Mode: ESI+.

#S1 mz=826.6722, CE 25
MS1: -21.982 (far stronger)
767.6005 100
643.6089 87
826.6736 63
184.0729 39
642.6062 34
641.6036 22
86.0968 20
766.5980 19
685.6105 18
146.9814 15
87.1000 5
Mass differences fit C3H9N to 767.6005. By mass alone: 86.0968 C5H12N+. Retention time: 12.6 min.

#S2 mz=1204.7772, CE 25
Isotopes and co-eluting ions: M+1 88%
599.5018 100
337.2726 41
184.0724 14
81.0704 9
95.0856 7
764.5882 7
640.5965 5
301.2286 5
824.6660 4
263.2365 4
By mass alone: 95.0856 C7H11+, 81.0704 C6H9+. Retention time: 12.6 min.

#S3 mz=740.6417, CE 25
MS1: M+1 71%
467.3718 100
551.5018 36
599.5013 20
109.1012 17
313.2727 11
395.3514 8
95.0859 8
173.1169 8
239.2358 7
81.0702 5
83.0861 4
By mass alone: 109.1012 C8H13+, 95.0859 C7H11+, 81.0702 C6H9+. Retention time: 12.6 min.

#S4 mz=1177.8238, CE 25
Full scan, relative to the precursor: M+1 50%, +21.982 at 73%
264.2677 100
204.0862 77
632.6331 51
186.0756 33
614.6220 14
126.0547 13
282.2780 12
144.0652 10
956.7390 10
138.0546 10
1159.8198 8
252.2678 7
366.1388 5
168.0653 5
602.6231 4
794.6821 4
The ion is C62H117N2O18+. Retention time: 12.6 min.

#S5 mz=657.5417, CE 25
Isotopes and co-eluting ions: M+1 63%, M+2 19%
657.5407 100 C40H74NaO5+ precursor
339.2893 1 C21H39O3+
353.3036 1 C20H42NaO3+
315.2677 1
361.2692 1
375.2867 1 C22H40NaO3+
81.0704 1 C6H9+
Ion formula probably C40H74NaO5+. This scan alone may not settle the call. Retention time: 12.6 min.

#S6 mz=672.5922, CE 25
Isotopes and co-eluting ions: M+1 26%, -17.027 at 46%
311.2359 100
293.2253 99
385.2735 90
264.2674 68
85.1017 67 C6H13+
131.0855 52 C10H11+
95.0856 50 C7H11+
171.1160 50
133.1008 50 C10H13+
227.1781 47
119.0853 46 C9H11+
81.0703 44 C6H9+
121.1011 43 C9H13+
93.0701 43 C7H9+
75.0445 41 C3H7O2+
173.1324 41 C13H17+
211.1476 38
91.0546 34 C7H7+
145.1009 33 C11H13+
109.1013 32 C8H13+
215.1801 32 C16H23+
199.1476 31 C15H19+
269.2257 31
105.0702 30 C8H9+
161.1327 29 C12H17+
262.2521 29
157.1015 29 C12H13+
147.1165 29 C11H15+
213.1634 28 C16H21+
201.1632 28
89.0601 28
159.1162 28 C12H15+
133.0857 27
223.1483 27 C17H19+
107.0858 26 C8H11+
637.5521 26
The ion is C43H78NO4+. Likely class: Glycerolipids. Retention time: 12.6 min.

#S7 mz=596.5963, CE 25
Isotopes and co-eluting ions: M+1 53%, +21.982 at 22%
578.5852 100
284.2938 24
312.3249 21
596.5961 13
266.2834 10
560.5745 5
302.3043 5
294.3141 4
Ion formula probably C38H78NO3+. The call may need more than this one scan. Retention time: 12.6 min.

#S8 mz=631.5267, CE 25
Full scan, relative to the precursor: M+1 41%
315.2672 100 C20H36NaO+
333.1685 76
613.6151 67
193.0128 48
389.3043 47 C23H42NaO3+
264.2678 40
265.2708 33
297.2567 32
203.1789 29 C15H23+
217.1941 29
85.1015 28 C6H13+
361.2002 20
391.3191 18 C23H44NaO3+
95.0857 14 C7H11+
121.1012 14 C9H13+
169.1945 13 C12H25+
333.2755 12
263.2536 12
141.1630 12
135.1168 11 C10H15+
81.0702 11 C6H9+
231.2098 11
133.1009 11 C10H13+
305.1371 11
119.0854 9 C9H11+
189.1629 9
147.1161 8
262.2523 8
75.0443 8 C3H7O2+
105.0698 8 C8H9+
282.2773 7
83.0857 7 C6H11+
97.1012 7 C7H13+
215.1785 7
145.1007 7 C11H13+
131.0854 7 C10H11+
Ion formula probably C38H72NaO5+. Retention time: 12.6 min.

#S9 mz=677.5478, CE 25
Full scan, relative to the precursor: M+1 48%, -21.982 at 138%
677.5455 100 C43H74NaO4+ precursor
356.3231 11
355.3201 10 C22H43O3+
203.1803 2 C15H23+
269.2258 2
270.2288 2
642.5498 2
287.2354 1 C18H32NaO+
81.0701 1 C6H9+
288.2378 1
362.2762 1
361.2750 1 C23H37O3+
133.1007 1 C10H13+
95.0855 1 C7H11+
79.0543 1 C6H7+
428.7379 1
109.1012 1 C8H13+
85.1017 1 C6H13+
171.1167 1 C13H15+
206.1250 1
97.1013 1 C7H13+
110.9541 1
98.0233 1
The ion is C43H74NaO4+. Likely class: Glycerolipids. Another ion of the same compound would help confirm this. Retention time: 12.6 min.

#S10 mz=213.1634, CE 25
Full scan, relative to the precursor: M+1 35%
213.1631 100 C16H21+ precursor
157.1008 28 C12H13+
171.1164 15 C13H15+
143.0851 8 C11H11+
93.0701 5 C7H9+
119.0856 4 C9H11+
185.1320 4 C14H17+
198.1402 4 C15H18+•
133.1009 3 C10H13+
107.0857 3 C8H11+
121.1012 3 C9H13+
105.0698 3 C8H9+
145.1011 2 C11H13+
81.0703 2 C6H9+
177.0904 2
131.0856 2 C10H11+
184.1243 1
159.1165 1 C12H15+
95.0856 1 C7H11+
Ion formula probably C16H21+. Retention time: 12.6 min.

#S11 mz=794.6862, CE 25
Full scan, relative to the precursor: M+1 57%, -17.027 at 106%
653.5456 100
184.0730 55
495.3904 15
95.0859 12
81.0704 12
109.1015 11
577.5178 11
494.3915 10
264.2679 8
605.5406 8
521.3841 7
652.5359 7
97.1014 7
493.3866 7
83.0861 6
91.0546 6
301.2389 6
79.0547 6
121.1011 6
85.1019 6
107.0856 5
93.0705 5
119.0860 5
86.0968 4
By mass alone: 121.1011 C9H13+, 109.1015 C8H13+, 97.1014 C7H13+, 95.0859 C7H11+, 91.0546 C7H7+, 85.1019 C6H13+, 83.0861 C6H11+, 81.0704 C6H9+, 79.0547 C6H7+. Retention time: 12.7 min.

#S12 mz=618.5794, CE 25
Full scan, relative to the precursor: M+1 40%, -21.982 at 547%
618.5829 100 C38H77NNaO3+ precursor
600.6070 29
264.2679 19 C16H35NNa+
378.3720 8 C23H49NNaO+
95.0859 3 C7H11+
282.2783 3
81.0703 3 C6H9+
121.1010 2 C9H13+
252.2676 2
83.0859 2 C6H11+
97.1015 2 C7H13+
109.1013 2 C8H13+
135.1163 2 C10H15+
107.0857 1 C8H11+
354.3732 1 C23H48NO+
93.0702 1 C7H9+
250.2534 1 C17H32N+
The ion is C38H77NNaO3+. Likely class: Sphingolipids. Another ion of the same compound would help confirm this. Retention time: 12.7 min.

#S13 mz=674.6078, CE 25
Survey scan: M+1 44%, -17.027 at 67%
389.3041 100
315.2678 68 C22H35O+
674.5990 46
203.1795 33 C15H23+
297.2577 31 C22H33+
97.1014 30 C7H13+
83.0861 28 C6H11+
95.0858 28 C7H11+
88.1125 24
121.1009 24 C9H13+
217.1953 23 C16H25+
133.1008 22 C10H13+
81.0705 22 C6H9+
342.3060 19
109.1012 19 C8H13+
639.5639 18
111.1168 17 C8H15+
119.0855 17 C9H11+
341.3036 17
131.0855 16 C10H11+
147.1165 14 C11H15+
105.0696 14 C8H9+
135.1166 13 C10H15+
301.2399 13 C20H31NO+•
93.0698 13 C7H9+
149.1324 12 C11H17+
316.2705 12
175.1472 12
107.0854 11 C8H11+
161.1322 11 C12H17+
391.3176 11
85.1014 11 C6H13+
171.1164 11 C13H15+
163.1480 11 C12H19+
215.1781 10
231.2103 10 C17H27+
The ion is C43H80NO4+. Likely class: Glycerolipids. Retention time: 12.7 min.

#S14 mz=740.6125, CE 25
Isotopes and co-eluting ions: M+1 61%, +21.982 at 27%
395.3511 100 C25H47O3+
467.3721 93 C28H51O5+
551.5022 36 C35H67O4+
599.5024 24 C39H67O4+
109.1012 21 C8H13+
95.0859 20 C7H11+
385.2727 17
313.2728 15
81.0703 14 C6H9+
97.1013 10 C7H13+
83.0859 10 C6H11+
293.2254 10
610.5400 9 C37H72NO5+
311.2359 9
121.1012 8 C9H13+
173.1169 7 C9H17O3+
93.0701 7 C7H9+
119.0855 7 C9H11+
722.5946 6
133.1010 6 C10H13+
123.1169 6 C9H15+
227.1790 6 C17H23+
239.2371 6 C16H31O+
85.1016 5 C6H13+
91.0546 5 C7H7+
131.0856 5 C10H11+
135.1164 5 C10H15+
107.0856 5 C8H11+
149.0743 5
145.1004 5
171.1162 5 C13H15+
321.3149 4 C22H41O+
439.3415 4 C26H47O5+
705.5847 4 C47H77O4+
79.0547 4 C6H7+
111.1167 4 C8H15+
Ion formula probably C47H82NO5+. Retention time: 12.7 min.

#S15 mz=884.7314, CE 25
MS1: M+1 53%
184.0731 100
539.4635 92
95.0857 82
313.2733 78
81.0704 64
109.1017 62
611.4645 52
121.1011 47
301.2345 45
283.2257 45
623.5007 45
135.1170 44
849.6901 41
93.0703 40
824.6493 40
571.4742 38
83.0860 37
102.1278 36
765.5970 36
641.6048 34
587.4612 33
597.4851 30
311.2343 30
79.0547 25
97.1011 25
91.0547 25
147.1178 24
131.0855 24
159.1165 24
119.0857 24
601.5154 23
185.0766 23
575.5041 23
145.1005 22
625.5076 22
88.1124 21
By mass alone: 159.1165 C12H15+, 147.1178 C11H15+, 135.1170 C10H15+, 131.0855 C10H11+, 121.1011 C9H13+, 119.0857 C9H11+, 109.1017 C8H13+, 102.1278 C6H16N+, 97.1011 C7H13+, 95.0857 C7H11+, 93.0703 C7H9+, 91.0547 C7H7+, 88.1124 C5H14N+, 83.0860 C6H11+, 81.0704 C6H9+, 79.0547 C6H7+. Often a marker: 91.0547 (benzyl or tropylium); isomers are possible. Retention time: 12.7 min.

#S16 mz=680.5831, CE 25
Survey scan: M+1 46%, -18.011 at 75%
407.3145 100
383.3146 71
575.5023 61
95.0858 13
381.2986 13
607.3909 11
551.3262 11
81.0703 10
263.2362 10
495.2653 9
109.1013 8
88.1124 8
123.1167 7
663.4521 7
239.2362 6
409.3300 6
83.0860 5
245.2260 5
The ion is C41H78NO6+. Retention time: 12.7 min.

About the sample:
MS platform: Thermo Q Exactive Plus Orbitrap
Method: positive mode, reversed phase C18
Run type: pooled QC
This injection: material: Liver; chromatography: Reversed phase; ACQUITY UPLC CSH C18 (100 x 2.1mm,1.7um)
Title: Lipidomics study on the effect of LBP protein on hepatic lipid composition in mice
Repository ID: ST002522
